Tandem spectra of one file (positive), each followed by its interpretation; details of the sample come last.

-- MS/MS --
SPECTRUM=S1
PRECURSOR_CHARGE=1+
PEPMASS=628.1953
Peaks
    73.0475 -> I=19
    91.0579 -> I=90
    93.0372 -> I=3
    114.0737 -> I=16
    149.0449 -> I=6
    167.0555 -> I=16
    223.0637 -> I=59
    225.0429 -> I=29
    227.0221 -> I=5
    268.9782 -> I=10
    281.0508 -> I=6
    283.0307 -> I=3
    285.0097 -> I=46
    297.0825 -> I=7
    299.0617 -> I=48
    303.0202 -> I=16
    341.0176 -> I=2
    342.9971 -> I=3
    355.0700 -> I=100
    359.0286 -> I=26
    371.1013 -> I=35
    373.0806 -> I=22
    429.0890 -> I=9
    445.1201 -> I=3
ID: Reads as siloxane background ion. RT 342 s.

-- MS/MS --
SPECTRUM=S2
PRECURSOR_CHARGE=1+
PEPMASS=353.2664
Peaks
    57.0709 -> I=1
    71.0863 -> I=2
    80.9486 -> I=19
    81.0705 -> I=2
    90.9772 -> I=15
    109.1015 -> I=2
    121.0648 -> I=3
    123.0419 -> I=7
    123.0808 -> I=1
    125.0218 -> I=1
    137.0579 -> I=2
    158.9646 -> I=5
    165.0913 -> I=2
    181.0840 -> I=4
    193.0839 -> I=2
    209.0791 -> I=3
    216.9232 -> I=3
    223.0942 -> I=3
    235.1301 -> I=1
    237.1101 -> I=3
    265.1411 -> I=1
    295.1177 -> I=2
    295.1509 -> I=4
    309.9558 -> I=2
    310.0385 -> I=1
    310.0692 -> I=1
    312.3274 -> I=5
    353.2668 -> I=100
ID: Small ions: 109.1015 C8H13+, 81.0705 C6H9+, 71.0863 C5H11+, 57.0709 C4H9+. RT 319 s.

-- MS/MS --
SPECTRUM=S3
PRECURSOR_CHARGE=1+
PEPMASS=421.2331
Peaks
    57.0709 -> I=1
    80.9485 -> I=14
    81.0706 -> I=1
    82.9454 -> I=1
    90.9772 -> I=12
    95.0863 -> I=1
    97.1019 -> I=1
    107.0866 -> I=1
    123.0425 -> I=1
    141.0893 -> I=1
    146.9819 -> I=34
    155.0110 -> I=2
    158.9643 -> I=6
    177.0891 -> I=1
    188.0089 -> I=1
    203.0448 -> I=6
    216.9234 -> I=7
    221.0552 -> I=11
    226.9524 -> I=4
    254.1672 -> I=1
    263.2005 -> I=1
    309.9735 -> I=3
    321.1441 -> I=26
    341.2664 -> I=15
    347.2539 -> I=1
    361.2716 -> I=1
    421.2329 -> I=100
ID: Likely Tri(butoxyethyl)phosphate, CCCCOCCOP(=O)(OCCOCCCC)OCCOCCCC (C18H39O7P, [M+Na]+). Likely class: Organic phosphoric acids and derivatives. RT 311 s.
Possible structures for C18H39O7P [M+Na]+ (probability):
  Tri(butoxyethyl)phosphate, CCCCOCCOP(=O)(OCCOCCCC)OCCOCCCC: 0.85
  none of these: 0.15
Fragment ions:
  421.2329: C18H39NaO7P+ precursor
  341.2664: C18H38NaO4+ (HPO3 lost)
  321.1441: C12H27NaO6P+
  221.0552: C6H15NaO5P+
  203.0448: C6H13NaO4P+
  146.9819: C2H5NaO4P+
  141.0893: C6H14NaO2+

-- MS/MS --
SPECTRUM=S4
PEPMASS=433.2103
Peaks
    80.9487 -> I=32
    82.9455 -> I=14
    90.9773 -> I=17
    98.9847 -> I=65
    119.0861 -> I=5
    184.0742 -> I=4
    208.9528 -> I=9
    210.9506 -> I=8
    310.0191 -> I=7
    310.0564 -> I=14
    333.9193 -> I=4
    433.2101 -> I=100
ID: Composition C24H30N2NaO4+; not identified further. Another ion of the same compound would help confirm this. RT 299 s.

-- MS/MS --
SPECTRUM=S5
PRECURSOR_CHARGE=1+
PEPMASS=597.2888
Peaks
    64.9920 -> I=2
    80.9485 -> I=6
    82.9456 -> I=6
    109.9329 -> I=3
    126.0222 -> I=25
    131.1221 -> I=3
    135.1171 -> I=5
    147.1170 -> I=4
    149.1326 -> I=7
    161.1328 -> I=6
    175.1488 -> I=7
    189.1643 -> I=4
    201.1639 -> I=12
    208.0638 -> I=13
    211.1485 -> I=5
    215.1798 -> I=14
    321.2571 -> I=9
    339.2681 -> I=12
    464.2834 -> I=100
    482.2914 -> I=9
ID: [M+NH4]+ of C26H45NO9S2; probably Taurochenodeoxycholic acid 3-sulfate, CC(CCC(=O)NCCS(=O)(=O)O)C1CCC2C3C(O)CC4CC(OS(=O)(=O)O)CCC4(C)C3CCC12C or a near isomer. Likely class: Steroids and steroid derivatives. RT 205 s.
Possible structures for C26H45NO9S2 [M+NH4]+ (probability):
  Taurochenodeoxycholic acid 3-sulfate, CC(CCC(=O)NCCS(=O)(=O)O)C1CCC2C3C(O)CC4CC(OS(=O)(=O)O)CCC4(C)C3CCC12C: 0.37
  Taurochenodeoxycholic acid 7-sulfate, CC(CCC(=O)NCCS(=O)(=O)O)C1CCC2C3C(OS(=O)(=O)O)CC4CC(O)CCC4(C)C3CCC12C: 0.12
  taurodeoxycholic acid 3-sulfate, CC(CCC(=O)NCCS(=O)(=O)O)C1CCC2C3CCC4CC(OS(=O)(=O)O)CCC4(C)C3CC(O)C12C: 0.09
  none of these: 0.42
Fragment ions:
  339.2681: C24H35O+
  215.1798: C16H23+
  211.1485: C16H19+
  208.0638: C7H14NO4S+
  201.1639: C15H21+
  189.1643: C14H21+
  175.1488: C13H19+
  161.1328: C12H17+
  149.1326: C11H17+
  135.1171: C10H15+
  126.0222: C2H8NO3S+

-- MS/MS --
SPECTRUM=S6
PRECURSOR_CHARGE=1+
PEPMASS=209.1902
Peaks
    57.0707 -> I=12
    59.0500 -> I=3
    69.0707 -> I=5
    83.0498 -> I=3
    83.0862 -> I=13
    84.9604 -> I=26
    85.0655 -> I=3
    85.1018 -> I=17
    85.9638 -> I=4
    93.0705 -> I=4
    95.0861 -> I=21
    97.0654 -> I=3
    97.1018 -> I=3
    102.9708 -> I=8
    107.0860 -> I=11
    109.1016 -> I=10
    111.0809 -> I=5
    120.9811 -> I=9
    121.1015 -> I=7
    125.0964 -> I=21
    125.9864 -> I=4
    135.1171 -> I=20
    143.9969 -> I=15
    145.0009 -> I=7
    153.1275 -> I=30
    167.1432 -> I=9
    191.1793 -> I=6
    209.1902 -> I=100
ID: Composition C14H25O+; not identified further. RT 262 s.
Possible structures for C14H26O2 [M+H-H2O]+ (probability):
  2,4,7,9-Tetramethyl-5-decyne-4,7-diol, CC(C)CC(C)(O)C#CC(C)(O)CC(C)C: 0.30
  none of these: 0.70
Fragment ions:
  209.1902: C14H25O+ precursor
  191.1793: C14H23+ (H2O lost)
  167.1432: C11H19O+ (C3H6 lost)
  153.1275: C10H17O+ (C4H8 lost)
  135.1171: C10H15+ (C4H10O lost)
  125.0964: C8H13O+ (C6H12 lost)
  121.1015: C9H13+ (C5H12O lost)
  111.0809: C7H11O+ (C7H14 lost)
  109.1016: C8H13+
  107.0860: C8H11+
  97.1018: C7H13+
  97.0654: C6H9O+
  95.0861: C7H11+
  93.0705: C7H9+
  85.1018: C6H13+
  85.0655: C5H9O+
  83.0862: C6H11+
  83.0498: C5H7O+
  69.0707: C5H9+
  59.0500: C3H7O+
  57.0707: C4H9+

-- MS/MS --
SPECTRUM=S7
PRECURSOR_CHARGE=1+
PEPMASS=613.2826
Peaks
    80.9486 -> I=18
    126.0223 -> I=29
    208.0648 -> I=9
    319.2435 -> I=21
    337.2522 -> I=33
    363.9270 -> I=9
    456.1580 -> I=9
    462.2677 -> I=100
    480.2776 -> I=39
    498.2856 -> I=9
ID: [M+NH4]+ of C26H45NO10S2; a weak lead is 3-Sulfocholyltaurine, CC(CCC(=O)NCCS(=O)(=O)O)C1CCC2C3C(O)CC4CC(OS(=O)(=O)O)CCC4(C)C3CC(O)C12C or something close to it. Likely class: Steroids and steroid derivatives. RT 249 s.
Possible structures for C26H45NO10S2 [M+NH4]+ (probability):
  3-Sulfocholyltaurine, CC(CCC(=O)NCCS(=O)(=O)O)C1CCC2C3C(O)CC4CC(OS(=O)(=O)O)CCC4(C)C3CC(O)C12C: 0.24
  CC(CCC(=O)NCCS(=O)(=O)O)C1CCC2C3C(OS(=O)(=O)O)CC4CC(O)CCC4(C)C3CC(O)C12C: 0.14
  CC(CCC(=O)NCCS(=O)(=O)O)C1CCC2C3C(O)CC4CC(O)CCC4(C)C3CC(OS(=O)(=O)O)C12C (in silico): 0.03
  none of these: 0.59
Fragment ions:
  208.0648: C7H14NO4S+
  126.0223: C2H8NO3S+

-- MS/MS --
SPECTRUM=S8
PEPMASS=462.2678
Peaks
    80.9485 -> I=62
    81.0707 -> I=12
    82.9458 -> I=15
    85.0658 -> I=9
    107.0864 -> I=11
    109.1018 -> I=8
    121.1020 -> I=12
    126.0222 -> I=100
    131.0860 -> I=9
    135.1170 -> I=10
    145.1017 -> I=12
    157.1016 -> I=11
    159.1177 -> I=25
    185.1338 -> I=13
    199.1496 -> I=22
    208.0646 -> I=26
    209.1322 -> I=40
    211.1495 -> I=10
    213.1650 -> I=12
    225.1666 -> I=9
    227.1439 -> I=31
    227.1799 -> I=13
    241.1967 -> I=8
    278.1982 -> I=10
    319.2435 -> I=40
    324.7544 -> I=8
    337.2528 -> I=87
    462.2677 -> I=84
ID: Tentative composition C26H40NO4S+. RT 253 s.
Fragment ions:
  462.2677: C26H40NO4S+ precursor
  337.2528: C24H33O+
  319.2435: C24H31+
  241.1967: C18H25+
  227.1799: C17H23+
  227.1439: C16H19O+
  225.1666: C14H25S+
  213.1650: C16H21+
  211.1495: C16H19+
  209.1322: C16H17+
  208.0646: C7H14NO4S+
  199.1496: C15H19+
  185.1338: C14H17+
  159.1177: C12H15+
  157.1016: C12H13+
  145.1017: C11H13+
  135.1170: C10H15+
  131.0860: C10H11+
  126.0222: C2H8NO3S+
  121.1020: C9H13+
  109.1018: C8H13+
  107.0864: C8H11+
  85.0658: C5H9O+
  81.0707: C6H9+

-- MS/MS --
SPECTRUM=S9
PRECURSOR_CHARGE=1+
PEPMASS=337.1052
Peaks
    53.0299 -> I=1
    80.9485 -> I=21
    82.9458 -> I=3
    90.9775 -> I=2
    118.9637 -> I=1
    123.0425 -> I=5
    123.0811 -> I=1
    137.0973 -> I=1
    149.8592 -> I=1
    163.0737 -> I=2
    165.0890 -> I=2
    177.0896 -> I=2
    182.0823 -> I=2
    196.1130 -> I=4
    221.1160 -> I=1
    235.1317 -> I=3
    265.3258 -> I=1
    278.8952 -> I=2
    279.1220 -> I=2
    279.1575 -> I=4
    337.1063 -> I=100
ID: Tentative composition C18H18NaO5+. This scan alone may not settle the call. RT 290 s.

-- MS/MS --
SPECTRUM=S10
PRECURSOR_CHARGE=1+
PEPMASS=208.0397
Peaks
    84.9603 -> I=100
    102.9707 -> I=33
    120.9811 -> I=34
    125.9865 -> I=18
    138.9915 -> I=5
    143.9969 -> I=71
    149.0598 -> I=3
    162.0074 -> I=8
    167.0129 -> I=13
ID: Reads as calcium adduct ion (CaC7H10N3O2+). RT 222 s.

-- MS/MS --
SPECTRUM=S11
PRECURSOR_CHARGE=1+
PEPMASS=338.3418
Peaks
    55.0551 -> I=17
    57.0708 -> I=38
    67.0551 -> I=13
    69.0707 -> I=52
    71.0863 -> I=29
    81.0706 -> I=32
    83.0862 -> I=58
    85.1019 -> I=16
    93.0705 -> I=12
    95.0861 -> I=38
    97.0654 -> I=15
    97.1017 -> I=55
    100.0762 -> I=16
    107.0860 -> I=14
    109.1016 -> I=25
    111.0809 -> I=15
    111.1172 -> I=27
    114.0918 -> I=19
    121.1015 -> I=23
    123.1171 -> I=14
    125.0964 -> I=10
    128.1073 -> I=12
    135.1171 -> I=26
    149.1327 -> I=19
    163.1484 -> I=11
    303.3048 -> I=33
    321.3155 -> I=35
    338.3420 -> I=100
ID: C22H44NO+; most likely C22H43NO as [M+H]+. No structure assigned. Likely class: Fatty Acyls. RT 333 s.
Fragment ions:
  338.3420: C22H44NO+ precursor
  321.3155: C22H41O+ (NH3 lost)
  303.3048: C22H39+ (H2O + NH3 lost)
  163.1484: C12H19+
  149.1327: C11H17+
  135.1171: C10H15+
  128.1073: C7H14NO+
  125.0964: C8H13O+
  123.1171: C9H15+
  121.1015: C9H13+
  114.0918: C6H12NO+
  111.1172: C8H15+
  111.0809: C7H11O+
  109.1016: C8H13+
  107.0860: C8H11+
  100.0762: C5H10NO+
  97.1017: C7H13+
  97.0654: C6H9O+
  95.0861: C7H11+
  93.0705: C7H9+
  85.1019: C6H13+
  83.0862: C6H11+
  81.0706: C6H9+
  71.0863: C5H11+
  69.0707: C5H9+
  67.0551: C5H7+
  57.0708: C4H9+
  55.0551: C4H7+

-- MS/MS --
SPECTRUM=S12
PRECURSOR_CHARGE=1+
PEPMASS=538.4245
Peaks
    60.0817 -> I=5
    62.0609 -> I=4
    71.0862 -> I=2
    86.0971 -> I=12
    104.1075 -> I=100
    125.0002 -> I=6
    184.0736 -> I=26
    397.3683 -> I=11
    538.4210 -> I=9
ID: C28H61NO6P+; most likely C28H60NO6P as [M+H]+. No structure assigned. Likely class: Glycerophospholipids. RT 305 s.
Fragment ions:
  538.4210: C28H61NO6P+ precursor
  397.3683: C25H49O3+
  184.0736: C5H15NO4P+
  125.0002: C2H6O4P+
  104.1075: C5H14NO+
  86.0971: C5H12N+
  62.0609: C2H8NO+
  60.0817: C3H10N+

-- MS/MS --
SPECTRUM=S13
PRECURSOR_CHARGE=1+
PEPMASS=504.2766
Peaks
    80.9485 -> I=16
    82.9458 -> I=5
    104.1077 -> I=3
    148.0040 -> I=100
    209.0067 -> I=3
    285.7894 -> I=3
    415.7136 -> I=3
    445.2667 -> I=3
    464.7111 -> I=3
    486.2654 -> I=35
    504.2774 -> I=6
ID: C26H43NNaO5S+; most likely C26H43NO5S as [M+Na]+. No structure assigned. Likely class: Steroids and steroid derivatives. RT 291 s.
Fragment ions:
  504.2774: C26H43NNaO5S+ precursor
  486.2654: C26H41NNaO4S+ (H2O lost)

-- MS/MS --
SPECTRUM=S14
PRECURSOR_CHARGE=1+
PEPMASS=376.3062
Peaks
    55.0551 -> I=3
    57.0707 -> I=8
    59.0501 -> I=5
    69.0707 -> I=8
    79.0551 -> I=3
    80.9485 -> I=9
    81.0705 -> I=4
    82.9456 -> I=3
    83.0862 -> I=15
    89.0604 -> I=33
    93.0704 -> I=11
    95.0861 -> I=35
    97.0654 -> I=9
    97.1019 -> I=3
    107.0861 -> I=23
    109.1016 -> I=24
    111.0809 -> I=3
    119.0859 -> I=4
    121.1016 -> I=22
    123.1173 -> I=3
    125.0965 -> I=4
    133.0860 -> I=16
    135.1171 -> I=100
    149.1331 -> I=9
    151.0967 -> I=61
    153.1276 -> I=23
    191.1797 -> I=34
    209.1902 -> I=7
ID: C20H42NO5+; most likely C20H38O5 as [M+NH4]+. No structure assigned. RT 282 s.
Fragment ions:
  191.1797: C14H23+
  153.1276: C10H17O+
  151.0967: C6H15O4+
  149.1331: C11H17+
  135.1171: C10H15+
  125.0965: C8H13O+
  121.1016: C9H13+
  109.1016: C8H13+
  107.0861: C8H11+
  97.0654: C6H9O+
  95.0861: C7H11+
  93.0704: C7H9+
  83.0862: C6H11+
  69.0707: C5H9+
  59.0501: C3H7O+
  57.0707: C4H9+

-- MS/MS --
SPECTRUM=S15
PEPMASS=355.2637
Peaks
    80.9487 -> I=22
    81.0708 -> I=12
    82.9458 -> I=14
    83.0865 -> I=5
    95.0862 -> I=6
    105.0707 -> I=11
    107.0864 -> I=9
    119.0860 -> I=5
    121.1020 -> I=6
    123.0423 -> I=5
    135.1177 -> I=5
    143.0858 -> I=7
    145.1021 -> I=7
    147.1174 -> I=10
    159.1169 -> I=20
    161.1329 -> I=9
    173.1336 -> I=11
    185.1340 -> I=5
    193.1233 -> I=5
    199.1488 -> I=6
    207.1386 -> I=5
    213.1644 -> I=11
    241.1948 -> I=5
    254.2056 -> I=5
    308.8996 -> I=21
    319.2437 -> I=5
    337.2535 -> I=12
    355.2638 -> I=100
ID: C24H35O2+; most likely C24H38O4 as [M+H-2H2O]+. No structure assigned. Likely class: Steroids and steroid derivatives. RT 267 s.
Possible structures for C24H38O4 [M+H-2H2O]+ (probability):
  CC(CCC(=O)O)C1CCC2C3CC(=O)C4CC(O)CCC4(C)C3CCC12C: 0.17
  3beta,7beta-Dihydroxychol-5-en-24-oic Acid, CC(CCC(=O)O)C1CCC2C3C(O)C=C4CC(O)CCC4(C)C3CCC12C: 0.16
  none of these: 0.67
Fragment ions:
  355.2638: C24H35O2+ precursor
  337.2535: C24H33O+ (H2O lost)
  319.2437: C24H31+ (2 H2O lost)
  241.1948: C18H25+
  213.1644: C16H21+
  207.1386: C13H19O2+
  199.1488: C15H19+
  193.1233: C12H17O2+
  185.1340: C14H17+
  173.1336: C13H17+
  161.1329: C12H17+
  159.1169: C12H15+
  147.1174: C11H15+
  145.1021: C11H13+
  143.0858: C11H11+
  135.1177: C10H15+
  121.1020: C9H13+
  119.0860: C9H11+
  107.0864: C8H11+
  105.0707: C8H9+
  95.0862: C7H11+
  83.0865: C6H11+
  81.0708: C6H9+

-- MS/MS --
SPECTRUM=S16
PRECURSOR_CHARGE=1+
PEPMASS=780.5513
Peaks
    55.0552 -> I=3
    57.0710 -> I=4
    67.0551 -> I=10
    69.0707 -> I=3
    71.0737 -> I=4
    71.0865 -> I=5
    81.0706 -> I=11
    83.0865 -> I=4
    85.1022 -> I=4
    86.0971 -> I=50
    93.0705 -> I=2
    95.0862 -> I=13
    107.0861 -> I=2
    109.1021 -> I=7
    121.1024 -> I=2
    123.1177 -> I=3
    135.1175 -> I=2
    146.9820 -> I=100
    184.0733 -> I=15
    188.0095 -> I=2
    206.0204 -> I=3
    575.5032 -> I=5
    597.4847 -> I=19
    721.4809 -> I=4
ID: C42H80NNaO8P+; most likely C42H80NO8P as [M+Na]+. No structure assigned. Likely class: Glycerophospholipids. RT 331 s.
Fragment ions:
  146.9820: C2H5NaO4P+
  109.1021: C8H13+
  95.0862: C7H11+
  86.0971: C5H12N+
  85.1022: C6H13+
  83.0865: C6H11+
  81.0706: C6H9+
  71.0865: C5H11+
  67.0551: C5H7+
  57.0710: C4H9+

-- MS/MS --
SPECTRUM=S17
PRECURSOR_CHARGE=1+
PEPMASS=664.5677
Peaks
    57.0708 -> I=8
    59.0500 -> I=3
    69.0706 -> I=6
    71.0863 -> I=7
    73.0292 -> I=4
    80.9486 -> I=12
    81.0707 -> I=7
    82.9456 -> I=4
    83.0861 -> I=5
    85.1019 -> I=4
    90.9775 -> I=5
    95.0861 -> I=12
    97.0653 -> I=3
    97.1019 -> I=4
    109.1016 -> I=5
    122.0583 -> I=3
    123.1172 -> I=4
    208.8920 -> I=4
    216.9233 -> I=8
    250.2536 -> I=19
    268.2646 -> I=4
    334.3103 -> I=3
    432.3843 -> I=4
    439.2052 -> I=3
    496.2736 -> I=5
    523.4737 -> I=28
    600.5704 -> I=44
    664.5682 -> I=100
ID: C39H79NNaO3S+; most likely C39H79NO3S as [M+Na]+. No structure assigned. Another ion of the same compound would help confirm this. RT 345 s.
Fragment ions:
  664.5682: C39H79NNaO3S+ precursor
  600.5704: C38H75NNaO2+ (CH4OS lost)
  432.3843: C26H51NNaO2+
  268.2646: C17H34NO+
  250.2536: C17H32N+
  123.1172: C9H15+
  122.0583: C5H9NNaO+
  109.1016: C8H13+
  97.1019: C7H13+
  97.0653: C6H9O+
  95.0861: C7H11+
  85.1019: C6H13+
  83.0861: C6H11+
  81.0707: C6H9+
  73.0292: C3H5O2+
  71.0863: C5H11+
  69.0706: C5H9+
  59.0500: C3H7O+
  57.0708: C4H9+

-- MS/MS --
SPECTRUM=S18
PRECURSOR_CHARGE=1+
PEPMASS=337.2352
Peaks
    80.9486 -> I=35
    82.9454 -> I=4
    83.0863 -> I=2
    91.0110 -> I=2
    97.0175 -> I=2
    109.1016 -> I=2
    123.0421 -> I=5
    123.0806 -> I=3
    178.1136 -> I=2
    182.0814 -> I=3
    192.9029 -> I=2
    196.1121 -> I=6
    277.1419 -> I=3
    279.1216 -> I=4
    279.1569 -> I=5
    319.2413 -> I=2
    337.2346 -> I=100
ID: Small ions: 109.1016 C8H13+, 83.0863 C6H11+. RT 288 s.

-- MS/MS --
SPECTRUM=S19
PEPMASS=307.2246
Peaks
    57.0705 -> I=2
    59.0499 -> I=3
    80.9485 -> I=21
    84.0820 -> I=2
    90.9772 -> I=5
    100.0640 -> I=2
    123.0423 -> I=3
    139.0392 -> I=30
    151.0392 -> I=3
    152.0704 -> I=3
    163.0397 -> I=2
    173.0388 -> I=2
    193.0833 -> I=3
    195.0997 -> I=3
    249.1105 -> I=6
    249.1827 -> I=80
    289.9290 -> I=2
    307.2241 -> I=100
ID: Tentative composition C17H32NaO3+. RT 274 s.
Fragment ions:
  307.2241: C17H32NaO3+ precursor
  249.1827: C14H26NaO2+ (C3H6O lost)

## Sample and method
Acquired on: Q Exactive
Sample: run type: blank
Study: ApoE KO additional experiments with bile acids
Keywords: Fecal, Mice, Bile acids
